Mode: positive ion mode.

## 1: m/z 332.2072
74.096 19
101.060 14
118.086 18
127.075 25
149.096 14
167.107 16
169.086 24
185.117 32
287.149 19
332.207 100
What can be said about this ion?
The ion is C16H30NO6+. A better scan would help confirm this. Retention 199 s.
Peak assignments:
- 101.060 C5H9O2+
- 127.075 C7H11O2+
- 149.096 C10H13O+
- 167.107 C10H15O2+
- 169.086 C9H13O3+
- 185.117 C10H17O3+
- 287.149 C14H23O6+
- 332.207 C16H30NO6+ (precursor)

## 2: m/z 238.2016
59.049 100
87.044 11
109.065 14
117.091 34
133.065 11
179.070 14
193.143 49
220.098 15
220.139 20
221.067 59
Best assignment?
Likely formula C11H24O4 ([M+NH4]+, ion C11H28NO4+). Retention 197 s.
Ranked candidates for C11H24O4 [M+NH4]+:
- CCOC(C)OCC(C)OC(C)OCC, p=0.06
- 1-[1-(1-ethoxypropan-2-yloxy)propan-2-yloxy]propan-2-ol, CCOCC(C)OCC(C)OCC(C)O, p=0.04
- something else, p=0.90
Peak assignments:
- 59.049 C3H7O+
- 87.044 C4H7O2+
- 109.065 C7H9O+
- 117.091 C6H13O2+
- 193.143 C9H21O4+

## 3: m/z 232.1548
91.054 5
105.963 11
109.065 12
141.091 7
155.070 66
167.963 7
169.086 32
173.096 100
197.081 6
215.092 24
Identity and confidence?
Likely formula C11H18O4 ([M+NH4]+, ion C11H22NO4+). Retention 194 s.

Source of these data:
Species named by the depositors: Cyanobacteria
Instrument: Q Exactive
Preparation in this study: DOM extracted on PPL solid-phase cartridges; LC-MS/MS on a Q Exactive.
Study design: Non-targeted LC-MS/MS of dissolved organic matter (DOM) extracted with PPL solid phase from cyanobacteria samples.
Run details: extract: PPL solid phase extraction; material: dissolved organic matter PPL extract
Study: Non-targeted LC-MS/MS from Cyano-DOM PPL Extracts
